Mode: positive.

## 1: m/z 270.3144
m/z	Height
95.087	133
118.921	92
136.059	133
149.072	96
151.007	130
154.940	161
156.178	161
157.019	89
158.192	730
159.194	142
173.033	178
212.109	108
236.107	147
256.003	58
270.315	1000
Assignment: Ion formula C18H40N+; adduct and structure open. A better scan would help confirm this. Much of the strong signal is not assigned to this ion. Elutes at 394 s.

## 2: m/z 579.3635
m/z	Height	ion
242.002	42
273.055	47
297.115	48
300.137	65
301.177	1000	C17H26NaO3+
302.180	187
303.188	58
317.138	48	C18H21O5+
323.159	40
323.190	45
326.253	50
335.151	132
346.166	42
353.165	76
467.226	49
486.249	44
539.262	42
540.278	87
577.390	70
Assignment: Ion formula C34H52NaO6+; adduct and structure open. A better scan would help confirm this. Elutes at 397 s.

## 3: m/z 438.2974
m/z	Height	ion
83.086	101	C6H11+
95.085	92	C7H11+
98.987	98
109.098	79
110.103	98
121.106	104
136.013	150
154.071	82
155.011	127
159.008	75
171.114	79
181.023	104
193.070	89
197.046	84
211.112	95	C15H15O+
241.041	79
265.031	79
265.760	92
266.283	1000	C18H36N+
267.087	86
267.286	376
284.293	177	C18H38NO+
285.321	89
301.206	89
364.261	84	C18H39NO4P+
401.166	82
420.284	78
438.303	179	precursor
Assignment: Likely the lipid LPE O-16:1 (C21H44NO6P, [M+H]+). Elutes at 416 s.

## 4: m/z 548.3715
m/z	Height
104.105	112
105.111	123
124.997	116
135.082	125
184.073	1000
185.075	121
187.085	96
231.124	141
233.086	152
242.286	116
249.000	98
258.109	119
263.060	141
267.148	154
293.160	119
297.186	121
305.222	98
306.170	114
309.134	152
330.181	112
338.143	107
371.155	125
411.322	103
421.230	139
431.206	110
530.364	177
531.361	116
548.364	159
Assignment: Likely formula C28H54NO7P ([M+H]+, ion C28H55NO7P+). Elutes at 430 s.

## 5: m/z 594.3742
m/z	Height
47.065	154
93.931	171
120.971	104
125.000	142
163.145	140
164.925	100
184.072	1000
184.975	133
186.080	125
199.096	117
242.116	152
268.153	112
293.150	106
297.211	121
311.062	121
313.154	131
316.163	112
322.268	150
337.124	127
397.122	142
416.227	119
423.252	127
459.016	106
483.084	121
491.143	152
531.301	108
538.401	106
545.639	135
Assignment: A weak lead: PC 21:1;O, C29H56NO9P, [M+H]+. Elutes at 430 s.

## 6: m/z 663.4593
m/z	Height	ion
81.031	81	C3H6NaO+
86.100	94
124.043	72
133.082	95
184.074	231	C9H12O4+•
185.077	97
201.006	81
239.193	73
262.909	73
299.370	70
319.221	75
325.210	166
326.204	72
327.197	77	C21H27O3+
343.223	1000	C20H32NaO3+
344.228	254
345.271	79
349.202	70	C20H29O5+
365.134	130	C20H22NaO5+
366.137	180
373.272	76
377.200	86
459.042	97
459.136	80
565.430	72
617.291	77
629.121	69
660.376	140
Assignment: Tentative composition C40H64NaO6+. Elutes at 437 s.

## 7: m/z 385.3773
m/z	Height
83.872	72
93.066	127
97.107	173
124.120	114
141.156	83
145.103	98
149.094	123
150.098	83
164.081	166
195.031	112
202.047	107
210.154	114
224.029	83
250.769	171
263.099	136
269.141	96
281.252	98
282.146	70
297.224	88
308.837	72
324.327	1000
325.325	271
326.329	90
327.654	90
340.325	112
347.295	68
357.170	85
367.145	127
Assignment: Tentative composition C23H49N2O2+. A better scan would help confirm this. Much of the strong signal is not assigned to this ion. Elutes at 463 s.

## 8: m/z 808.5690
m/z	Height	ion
153.064	97
183.115	110	C7H20O3P+
184.074	1000	C5H15NO4P+
186.080	93
244.187	116
265.148	90
292.232	97
297.183	93
305.135	129	C10H26O8P+
313.271	110
355.283	110	C21H39O4+
387.285	90
448.832	112
462.287	116
468.370	103	C27H50NO5+
490.290	112
510.423	103
537.399	277
538.389	129	C27H57NO7P+
595.092	95
652.307	90
667.426	92
700.403	101
751.589	99
762.440	97
774.541	93
790.557	151	C42H81NO10P+
808.569	221	precursor
Assignment: Likely formula C42H82NO11P ([M+H]+, ion C42H83NO11P+). Class: Glycerophospholipids. Elutes at 474 s.
Candidates, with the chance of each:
CCCCCCCCCCCCCCCC(=O)OCC(COP(=O)([O-])OCC[N+](C)(C)C)OC(=O)CCCCCCCC1OOC(CCCCCCCC)O1 as [M+H]+ (0.38)
CCCCCCCCCCCCCCCC(=O)OCC(COP(=O)(O)OCC[N+](C)(C)C)OC(=O)CCCCCCCC1OOOC1CCCCCCCC as [M]+ (0.04)
other (0.58)

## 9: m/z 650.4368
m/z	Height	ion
86.104	74
95.087	75
110.113	77
124.959	88
127.021	77
127.039	70	C6H7O3+
134.123	89
138.081	88
147.067	72
149.096	79	C10H13O+
164.928	86
166.063	72	C5H13NO3P+
184.074	1000	C5H15NO4P+
185.077	202
186.079	75
258.225	77
297.125	74	C15H22O4P+
301.134	75
319.207	72	C23H27O+
341.303	118
342.319	113
348.278	80
350.271	91	C21H36NO3+
350.984	75
376.238	71
383.209	74
466.878	98
650.438	154	precursor
Assignment: Likely formula C33H64NO9P ([M+H]+, ion C33H65NO9P+). Class: Glycerophospholipids. Elutes at 476 s.

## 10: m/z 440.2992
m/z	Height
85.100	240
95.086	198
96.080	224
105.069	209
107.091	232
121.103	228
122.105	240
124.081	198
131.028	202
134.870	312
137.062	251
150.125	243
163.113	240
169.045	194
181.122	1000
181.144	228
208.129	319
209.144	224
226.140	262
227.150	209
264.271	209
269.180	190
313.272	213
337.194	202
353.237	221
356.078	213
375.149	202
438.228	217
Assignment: Low-mass fragments fit 163.113 C11H15O+, 105.069 C8H9+, 95.086 C7H11+. Elutes at 476 s.

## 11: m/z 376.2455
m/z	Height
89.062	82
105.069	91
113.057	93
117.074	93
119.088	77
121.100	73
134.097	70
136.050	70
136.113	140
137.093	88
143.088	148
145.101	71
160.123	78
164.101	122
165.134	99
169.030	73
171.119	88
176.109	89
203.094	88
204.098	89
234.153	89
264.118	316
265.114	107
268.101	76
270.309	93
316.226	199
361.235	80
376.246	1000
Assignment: Mass differences fit C2H4O2 to 316.226. Low-mass fragments fit 145.101 C11H13+, 136.113 C9H14N+, 134.097 C9H12N+, 105.069 C8H9+. Elutes at 479 s.

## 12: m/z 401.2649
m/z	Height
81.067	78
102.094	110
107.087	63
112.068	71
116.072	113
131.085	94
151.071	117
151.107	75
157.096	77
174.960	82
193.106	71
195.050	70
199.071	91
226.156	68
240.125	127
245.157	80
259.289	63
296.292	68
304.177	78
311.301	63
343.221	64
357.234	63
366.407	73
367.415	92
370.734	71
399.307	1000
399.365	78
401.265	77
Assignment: Low-mass fragments fit 151.107 C5H15N2O3+, 131.085 C10H11+. Elutes at 485 s.

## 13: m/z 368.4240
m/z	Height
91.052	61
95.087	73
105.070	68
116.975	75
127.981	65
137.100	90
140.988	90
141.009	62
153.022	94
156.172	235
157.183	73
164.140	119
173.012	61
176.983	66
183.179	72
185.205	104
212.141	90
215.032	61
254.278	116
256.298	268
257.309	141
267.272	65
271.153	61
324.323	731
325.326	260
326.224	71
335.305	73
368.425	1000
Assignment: Tentative composition C25H54N+. Much of the strong signal is not assigned to this ion. Elutes at 496 s.

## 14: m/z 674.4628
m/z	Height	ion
149.059	43	C9H9O2+
163.112	92	C11H15O+
219.175	177	C15H23O+ (*Cc1cc(C(C)(C)C)c(O)c(C(C)(C)C)c1)
220.176	70
267.123	779	C14H19O5+
268.125	183
323.186	1000	C18H27O5+
324.188	250
325.191	42
365.193	45
379.245	142
380.253	50
415.175	335
416.178	101
433.185	427	C23H29O8+
434.188	143
471.237	225
472.244	158	C27H36O7+•
489.250	186	C27H37O8+
490.247	102
527.299	377
528.305	115
545.314	175	C31H45O8+
583.362	54
Assignment: [M+NH4]+ of C39H60O8, probably CC(C)(C)c1cc(CCC(=O)OCC(CO)(CO)COC(=O)CCc2cc(C(C)(C)C)c(O)c(C(C)(C)C)c2)cc(C(C)(C)C)c1O. Class: Benzene and substituted derivatives. Elutes at 517 s.
Candidates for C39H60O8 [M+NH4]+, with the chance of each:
CC(C)(C)c1cc(CCC(=O)OCC(CO)(CO)COC(=O)CCc2cc(C(C)(C)C)c(O)c(C(C)(C)C)c2)cc(C(C)(C)C)c1O (0.71)
other (0.29)

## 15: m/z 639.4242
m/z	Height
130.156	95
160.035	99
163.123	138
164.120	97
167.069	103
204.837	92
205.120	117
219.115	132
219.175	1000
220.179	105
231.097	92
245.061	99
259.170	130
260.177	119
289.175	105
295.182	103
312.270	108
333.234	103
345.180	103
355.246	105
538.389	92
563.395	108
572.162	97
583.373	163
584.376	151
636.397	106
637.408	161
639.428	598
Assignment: Tentative composition C39H59O7+. This ion alone may not settle the call. Elutes at 517 s.

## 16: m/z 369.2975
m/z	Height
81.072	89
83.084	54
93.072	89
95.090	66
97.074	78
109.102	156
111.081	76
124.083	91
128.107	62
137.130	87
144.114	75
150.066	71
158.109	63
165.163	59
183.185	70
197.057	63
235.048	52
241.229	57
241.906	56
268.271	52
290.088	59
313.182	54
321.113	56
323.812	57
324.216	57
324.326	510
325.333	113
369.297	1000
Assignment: Low-mass fragments fit 111.081 C7H11O+, 109.102 C8H13+. Elutes at 522 s.

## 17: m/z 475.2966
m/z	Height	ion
147.115	97
161.136	68
165.088	72
209.095	65
212.089	67
223.120	73
230.134	65
250.002	60
251.046	740	C12H12O4P+
252.052	228
253.058	89
273.068	73
307.108	1000	C16H20O4P+
307.149	75
308.112	331
309.114	97
320.053	63
340.949	70
351.248	74
363.170	391	C20H28O4P+
363.763	70
364.171	176
365.178	120
376.232	99
383.983	72
437.344	77
472.322	153
473.303	73
Assignment: Tentative composition C28H44O4P+. Class: Organic phosphoric acids and derivatives. Elutes at 523 s.
Candidates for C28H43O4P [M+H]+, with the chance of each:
CC(C)(C)CC(C)(C)c1ccc(OP(=O)(O)Oc2ccc(C(C)(C)CC(C)(C)C)cc2)cc1 (0.13)
bis(2,4-ditert-butylphenyl) hydrogen phosphate, CC(C)(C)c1ccc(OP(=O)(O)Oc2ccc(C(C)(C)C)cc2C(C)(C)C)c(C(C)(C)C)c1 (0.08)
other (0.79)

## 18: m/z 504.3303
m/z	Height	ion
74.090	54
107.051	75
161.060	54	C10H9O2+
162.132	102
163.110	216	C9H16NaO+
181.122	125	C11H17O2+
190.124	92	C12H16NO+
208.134	137	C12H18NO2+
209.112	70
216.100	61	C11H15NNaO2+
218.118	95	C13H16NO2+
236.126	354	C11H19NNaO3+
237.126	78
240.190	70
249.106	61
254.141	135
255.144	87
305.181	60
332.185	287	C17H27NNaO4+
388.243	66
392.204	213	C19H31NNaO6+
393.218	63
444.306	559	C25H43NNaO4+
444.369	69
445.308	152
501.322	69
502.315	166
504.328	1000	precursor
Assignment: Tentative composition C27H47NNaO6+. Elutes at 532 s.

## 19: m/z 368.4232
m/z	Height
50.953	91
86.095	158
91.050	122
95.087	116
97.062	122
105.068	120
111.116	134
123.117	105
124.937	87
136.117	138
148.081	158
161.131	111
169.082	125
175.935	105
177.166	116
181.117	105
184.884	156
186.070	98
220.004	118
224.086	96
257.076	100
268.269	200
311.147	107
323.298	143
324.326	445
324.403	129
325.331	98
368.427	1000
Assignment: Tentative composition C25H54N+. A better scan would help confirm this. Much of the strong signal is not assigned to this ion. Elutes at 534 s.

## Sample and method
Source: Mus musculus
Acquired on: maXis
Study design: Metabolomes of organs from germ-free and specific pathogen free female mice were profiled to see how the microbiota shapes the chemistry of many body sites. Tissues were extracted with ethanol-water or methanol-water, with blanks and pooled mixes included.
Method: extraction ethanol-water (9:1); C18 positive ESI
Health: healthy
Sex: female
Genotype: specific pathogen free
Extract: ethanol-water (9:1)
Data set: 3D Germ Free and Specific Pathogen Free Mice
